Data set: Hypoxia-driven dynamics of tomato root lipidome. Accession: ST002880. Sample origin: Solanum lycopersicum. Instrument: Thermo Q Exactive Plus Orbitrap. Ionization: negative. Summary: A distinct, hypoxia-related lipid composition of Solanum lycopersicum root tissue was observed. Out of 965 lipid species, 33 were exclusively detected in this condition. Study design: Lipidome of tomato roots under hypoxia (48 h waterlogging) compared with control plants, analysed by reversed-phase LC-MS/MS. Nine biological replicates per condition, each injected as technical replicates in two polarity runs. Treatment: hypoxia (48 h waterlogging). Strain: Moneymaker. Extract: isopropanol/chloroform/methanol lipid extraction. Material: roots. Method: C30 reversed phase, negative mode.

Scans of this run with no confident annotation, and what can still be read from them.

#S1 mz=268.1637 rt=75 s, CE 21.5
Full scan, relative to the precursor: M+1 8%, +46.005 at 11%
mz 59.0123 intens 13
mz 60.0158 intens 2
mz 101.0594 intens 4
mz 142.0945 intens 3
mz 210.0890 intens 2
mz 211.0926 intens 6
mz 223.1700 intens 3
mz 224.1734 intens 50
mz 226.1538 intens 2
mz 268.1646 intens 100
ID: Ion formula C15H23O4-; adduct and structure open. The selected precursor is its M+1 isotope peak.

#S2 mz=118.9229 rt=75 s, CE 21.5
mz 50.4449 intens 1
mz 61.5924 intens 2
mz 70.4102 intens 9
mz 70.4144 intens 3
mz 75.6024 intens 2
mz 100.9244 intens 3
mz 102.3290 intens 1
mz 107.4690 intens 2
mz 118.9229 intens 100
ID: Likely inorganic or metal-containing ion. A better scan would help confirm this. The spectrum may be mixed.

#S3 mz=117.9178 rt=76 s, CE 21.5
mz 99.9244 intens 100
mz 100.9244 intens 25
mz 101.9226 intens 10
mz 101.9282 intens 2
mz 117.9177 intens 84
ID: Likely inorganic or metal-containing ion. A better scan would help confirm this. The spectrum may be mixed.

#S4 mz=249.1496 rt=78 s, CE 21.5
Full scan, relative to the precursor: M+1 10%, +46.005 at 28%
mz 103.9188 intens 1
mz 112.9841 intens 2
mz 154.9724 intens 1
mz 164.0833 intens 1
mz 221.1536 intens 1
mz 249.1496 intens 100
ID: Best ion formula, uncertain: C15H21O3-.

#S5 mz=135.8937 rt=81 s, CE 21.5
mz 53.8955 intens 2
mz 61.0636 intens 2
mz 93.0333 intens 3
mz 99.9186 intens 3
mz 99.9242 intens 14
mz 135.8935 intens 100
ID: Likely inorganic or metal-containing ion.

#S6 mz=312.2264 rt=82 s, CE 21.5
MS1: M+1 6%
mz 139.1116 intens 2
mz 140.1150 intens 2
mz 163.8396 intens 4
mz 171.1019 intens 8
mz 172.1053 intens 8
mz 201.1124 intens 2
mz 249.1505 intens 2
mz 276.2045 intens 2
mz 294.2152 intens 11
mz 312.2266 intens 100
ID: Ion formula C18H31O4-; adduct and structure open. The selected precursor is its M+1 isotope peak.

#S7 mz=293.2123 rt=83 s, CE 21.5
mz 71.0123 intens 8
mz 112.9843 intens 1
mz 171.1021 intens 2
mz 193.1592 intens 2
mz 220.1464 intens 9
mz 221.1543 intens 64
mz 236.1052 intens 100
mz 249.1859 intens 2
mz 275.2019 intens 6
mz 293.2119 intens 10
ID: Ion C18H29O3-, likely [M-H]- of C18H30O3; structure open. The spectrum may be mixed.

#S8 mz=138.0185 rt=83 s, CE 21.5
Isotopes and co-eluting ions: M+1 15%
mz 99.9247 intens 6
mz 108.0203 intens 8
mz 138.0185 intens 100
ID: Likely inorganic or metal-containing ion. A better scan would help confirm this.
